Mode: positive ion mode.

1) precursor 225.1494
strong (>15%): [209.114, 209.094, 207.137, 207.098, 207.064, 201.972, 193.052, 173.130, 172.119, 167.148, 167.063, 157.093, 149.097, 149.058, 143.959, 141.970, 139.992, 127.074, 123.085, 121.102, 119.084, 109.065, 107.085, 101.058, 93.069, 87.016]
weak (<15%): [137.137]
Ion formula probably C13H21O3+. Much of the strong signal is not assigned to this ion. Eluted at 2.5 min.

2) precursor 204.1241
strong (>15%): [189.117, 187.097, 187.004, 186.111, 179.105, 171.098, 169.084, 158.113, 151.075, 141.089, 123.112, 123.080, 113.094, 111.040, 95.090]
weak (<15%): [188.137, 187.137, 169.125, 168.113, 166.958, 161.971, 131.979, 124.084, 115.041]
Ion formula probably C9H18NO4+. Eluted at 2.6 min.

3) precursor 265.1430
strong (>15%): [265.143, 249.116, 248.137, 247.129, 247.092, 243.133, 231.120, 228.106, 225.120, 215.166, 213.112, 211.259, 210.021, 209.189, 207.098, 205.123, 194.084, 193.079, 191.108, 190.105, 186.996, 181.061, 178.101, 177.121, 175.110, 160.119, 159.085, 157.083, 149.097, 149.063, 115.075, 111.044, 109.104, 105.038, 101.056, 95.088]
Ion formula probably C15H21O4+. May be an in-source fragment. Much of the strong signal is not assigned to this ion. Eluted at 2.6 min.

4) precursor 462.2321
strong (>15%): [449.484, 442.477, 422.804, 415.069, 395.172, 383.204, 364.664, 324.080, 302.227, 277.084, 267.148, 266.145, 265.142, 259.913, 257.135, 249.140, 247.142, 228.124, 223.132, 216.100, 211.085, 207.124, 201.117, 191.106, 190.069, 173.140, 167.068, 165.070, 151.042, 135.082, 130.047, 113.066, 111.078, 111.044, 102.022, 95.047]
Ion formula probably C21H36NO10+. A better scan would help confirm this. Eluted at 2.6 min.

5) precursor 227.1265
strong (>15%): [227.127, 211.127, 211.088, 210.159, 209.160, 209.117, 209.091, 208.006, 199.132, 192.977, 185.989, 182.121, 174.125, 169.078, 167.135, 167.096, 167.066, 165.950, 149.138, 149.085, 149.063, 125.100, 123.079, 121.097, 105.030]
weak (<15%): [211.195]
Mass differences fit CO to 199.132. By mass alone: 121.097 C4H13N2O2+. Eluted at 2.6 min.

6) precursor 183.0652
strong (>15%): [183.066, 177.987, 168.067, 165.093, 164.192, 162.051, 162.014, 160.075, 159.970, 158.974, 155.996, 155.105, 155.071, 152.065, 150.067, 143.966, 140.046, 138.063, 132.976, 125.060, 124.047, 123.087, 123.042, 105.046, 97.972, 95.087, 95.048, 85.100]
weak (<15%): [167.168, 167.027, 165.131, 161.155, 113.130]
Ion formula probably C9H11O4+. Much of the strong signal is not assigned to this ion. Eluted at 2.7 min.

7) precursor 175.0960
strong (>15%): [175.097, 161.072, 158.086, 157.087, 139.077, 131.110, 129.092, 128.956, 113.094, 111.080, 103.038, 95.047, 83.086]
Composition C8H15O4+; not identified further. A better scan would help confirm this. Eluted at 2.7 min.

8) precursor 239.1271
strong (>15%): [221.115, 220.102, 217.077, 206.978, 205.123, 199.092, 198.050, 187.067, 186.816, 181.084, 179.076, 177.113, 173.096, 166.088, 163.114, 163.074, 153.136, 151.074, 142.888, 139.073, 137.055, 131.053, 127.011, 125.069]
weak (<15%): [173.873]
Ion formula probably C13H19O4+. The call may need more than this one scan. Much of the strong signal is not assigned to this ion. Eluted at 2.7 min.

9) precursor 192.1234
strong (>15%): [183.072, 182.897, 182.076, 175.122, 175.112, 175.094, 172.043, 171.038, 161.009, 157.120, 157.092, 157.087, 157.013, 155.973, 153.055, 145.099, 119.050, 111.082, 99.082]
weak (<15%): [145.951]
Ion formula probably C8H18NO4+. Much of the strong signal is not assigned to this ion. Eluted at 2.8 min.

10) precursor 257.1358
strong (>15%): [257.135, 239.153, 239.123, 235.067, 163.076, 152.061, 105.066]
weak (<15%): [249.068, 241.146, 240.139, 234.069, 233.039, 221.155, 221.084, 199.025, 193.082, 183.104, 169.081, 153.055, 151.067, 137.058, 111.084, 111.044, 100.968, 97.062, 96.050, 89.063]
By mass alone: 105.066 C3H9N2O2+. Eluted at 2.8 min.

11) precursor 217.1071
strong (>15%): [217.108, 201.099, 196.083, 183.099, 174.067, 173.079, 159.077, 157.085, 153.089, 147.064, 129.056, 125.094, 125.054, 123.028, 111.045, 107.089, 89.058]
Ion formula probably C10H17O5+. A better scan would help confirm this. Eluted at 2.8 min.

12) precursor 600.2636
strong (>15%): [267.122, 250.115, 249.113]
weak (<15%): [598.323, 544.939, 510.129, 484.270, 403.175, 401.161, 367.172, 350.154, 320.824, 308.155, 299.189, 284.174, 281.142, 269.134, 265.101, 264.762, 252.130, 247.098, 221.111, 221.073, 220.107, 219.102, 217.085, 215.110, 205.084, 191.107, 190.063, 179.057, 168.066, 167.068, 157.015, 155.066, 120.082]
Ion formula probably C28H42NO13+. Eluted at 2.8 min.

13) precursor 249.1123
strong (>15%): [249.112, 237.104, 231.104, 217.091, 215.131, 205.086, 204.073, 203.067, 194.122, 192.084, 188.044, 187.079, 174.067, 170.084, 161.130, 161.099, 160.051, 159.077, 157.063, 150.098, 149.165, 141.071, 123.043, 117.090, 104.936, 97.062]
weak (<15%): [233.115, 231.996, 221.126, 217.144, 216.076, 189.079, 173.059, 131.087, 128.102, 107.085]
Ion formula probably C14H17O4+. May be an in-source fragment. Much of the strong signal is not assigned to this ion. Eluted at 2.8 min.

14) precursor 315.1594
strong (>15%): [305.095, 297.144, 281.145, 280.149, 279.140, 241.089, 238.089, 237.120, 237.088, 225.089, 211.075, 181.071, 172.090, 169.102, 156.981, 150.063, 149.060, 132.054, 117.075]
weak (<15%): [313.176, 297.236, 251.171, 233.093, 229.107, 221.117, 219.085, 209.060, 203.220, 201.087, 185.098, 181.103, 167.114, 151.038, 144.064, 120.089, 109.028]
Ion formula probably C19H23O4+. Much of the strong signal is not assigned to this ion. Eluted at 2.8 min.

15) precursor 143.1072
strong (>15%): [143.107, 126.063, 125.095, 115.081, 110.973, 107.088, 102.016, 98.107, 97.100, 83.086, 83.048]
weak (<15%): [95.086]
Composition C8H15O2+; not identified further. A better scan would help confirm this. Eluted at 2.8 min.

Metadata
Organism: Homo sapiens
Acquired on: maXis
Clinical group: psoriasis
Material: skin swab
Method: C18 reverse phase, ESI positive, maXis
Extract: ethanol-water (1:1)
Project: Metabolites of psoriasis vs healthy skin Pilot study
Accession: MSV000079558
